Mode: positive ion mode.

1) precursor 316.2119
strong (>30%): 109.065 [C7H9O+] 111.044 [C6H7O2+] 123.081 135.081 [C9H11O+] 153.091 [C9H13O2+] 175.112 193.123 195.102 203.107 [C13H15O2+] 221.117 [C13H17O3+ loss of C3H13NO2] 235.133 [C14H19O3+ loss of C2H11NO2] 241.107 253.143 [C14H21O4+ loss of C2H9NO] 263.128 281.138 299.148
medium (5-30%): 93.070 [C7H9+] 97.065 [C6H9O+] 111.081 [C7H11O+] 113.060 [C6H9O2+] 181.086 213.112 [C11H17O4+]
Likely formula C16H26O5 ([M+NH4]+, ion C16H30NO5+). It comes off at 5.7 min.

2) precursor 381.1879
strong (>30%): 381.188 [C18H30NaO7+ precursor]
medium (5-30%): 97.065 [C6H9O+] 123.042 [C5H8NaO2+] 179.105 [C9H16NaO2+] 209.079 [C9H14NaO4+] 228.132 246.142 267.120 [C12H20NaO5+] 278.209 321.129 346.159 363.178 [C18H28NaO6+ loss of H2O]
weak (<5%): 109.065 [C7H9O+] 111.081 [C7H11O+] 123.081 175.059 181.084 [C8H14NaO3+] 237.111 [C11H18NaO4+] 293.173 [C15H26NaO4+ loss of C3H4O3] 307.152 [C15H24NaO5+ loss of C3H6O2] 321.166 323.146 [C15H24NaO6+ loss of C3H6O]
Likely formula C18H30O7 ([M+Na]+, ion C18H30NaO7+). It comes off at 5.7 min.

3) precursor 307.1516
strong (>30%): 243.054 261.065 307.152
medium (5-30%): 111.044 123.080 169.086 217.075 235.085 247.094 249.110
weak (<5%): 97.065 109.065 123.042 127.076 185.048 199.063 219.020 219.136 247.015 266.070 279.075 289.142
Likely formula C15H24O5 ([M+Na]+, ion C15H24NaO5+). Some main peaks are unassigned, so the spectrum may be mixed. It comes off at 5.7 min.

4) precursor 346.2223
strong (>30%): 123.081 125.060 [C7H9O2+] 217.122 [C14H17O2+]
medium (5-30%): 97.065 [C6H9O+] 101.060 [C5H9O2+] 109.065 [C7H9O+] 111.044 [C6H7O2+] 111.081 [C7H11O+] 113.060 [C6H9O2+] 139.075 141.091 [C8H13O2+] 153.091 [C9H13O2+] 165.091 [C10H13O2+] 169.086 [C9H13O3+] 175.112 [C12H15O+] 225.112 251.128 [C14H19O4+ loss of C3H13NO2] 275.165 [C17H23O3+ loss of H9NO3] 283.154 [C15H23O5+ loss of C2H9NO] 293.175 [C17H25O4+ loss of 2 H2O + NH3] 311.149 311.186 [C17H27O5+ loss of H2O + NH3]
Likely formula C17H28O6 ([M+NH4]+, ion C17H32NO6+). It comes off at 5.7 min.

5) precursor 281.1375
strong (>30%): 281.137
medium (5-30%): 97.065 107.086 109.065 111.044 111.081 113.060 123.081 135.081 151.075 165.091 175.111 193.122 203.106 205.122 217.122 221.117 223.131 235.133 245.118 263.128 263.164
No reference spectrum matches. No confident formula. Neutral losses: H2O to 263.128, 2 H2O to 245.118, CH2O2 to 235.133, C2H4O2 to 221.117. Low-mass fragments fit 113.060 C6H9O2+, 111.081 C7H11O+, 111.044 C6H7O2+, 109.065 C7H9O+, 107.086 C8H11+, 97.065 C6H9O+. It comes off at 5.7 min.

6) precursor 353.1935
strong (>30%): 123.042 [C5H8NaO2+] 181.083 [C8H14NaO3+] 353.194 [C17H30NaO6+ precursor]
medium (5-30%): 97.065 [C6H9O+] 109.065 [C7H9O+] 123.080 137.058 [C6H10NaO2+] 179.104 [C9H16NaO2+] 195.100 [C9H16NaO3+] 217.082 221.116 [C11H18NaO3+] 223.094 [C10H16NaO4+] 235.095 [C11H16NaO4+] 235.130 [C12H20NaO3+] 255.084 [C10H16NaO6+ loss of C7H14] 285.070 293.136 [C14H22NaO5+ loss of C3H8O] 293.173 [C15H26NaO4+ loss of C2H4O2] 295.115 [C13H20NaO6+ loss of C4H10] 295.152 [C14H24NaO5+ loss of C3H6O] 335.146 335.184 [C17H28NaO5+ loss of H2O]
Likely formula C17H30O6 ([M+Na]+, ion C17H30NaO6+). It comes off at 5.7 min.

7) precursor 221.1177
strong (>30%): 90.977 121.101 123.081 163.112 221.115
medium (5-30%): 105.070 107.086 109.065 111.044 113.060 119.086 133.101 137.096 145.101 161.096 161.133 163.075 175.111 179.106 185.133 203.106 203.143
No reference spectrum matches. No confident formula. Neutral losses: C2H4O2 to 161.096. Low-mass fragments fit 161.133 C12H17+, 145.101 C11H13+, 133.101 C10H13+, 119.086 C9H11+, 113.060 C6H9O2+, 111.044 C6H7O2+, 109.065 C7H9O+, 107.086 C8H11+, 105.070 C8H9+. It comes off at 5.7 min.

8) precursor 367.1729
strong (>30%): 231.060 367.172 [C17H28NaO7+ precursor]
medium (5-30%): 123.042 [C5H8NaO2+] 123.081 237.110 [C11H18NaO4+] 249.110 [C12H18NaO4+] 307.152 [C15H24NaO5+ loss of C2H4O2] 309.094 [C13H18NaO7+ loss of C4H10] 309.131 [C14H22NaO6+ loss of C3H6O] 349.163 [C17H26NaO6+ loss of H2O]
weak (<5%): 95.086 [C7H11+] 97.065 [C6H9O+] 109.065 [C7H9O+] 139.075 163.074 [C8H12NaO2+] 181.084 [C8H14NaO3+] 191.068 [C9H12NaO3+] 193.085 [C9H14NaO3+] 209.079 [C9H14NaO4+] 299.048 307.116 [C14H20NaO6+ loss of C3H8O] 309.168 [C15H26NaO5+ loss of C2H2O2]
Ion formula probably C17H28NaO7+. It comes off at 5.7 min.

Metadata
Acquired on: Q Exactive
Sample: run type: blank; method: IODA acquisition, positive mode
Study: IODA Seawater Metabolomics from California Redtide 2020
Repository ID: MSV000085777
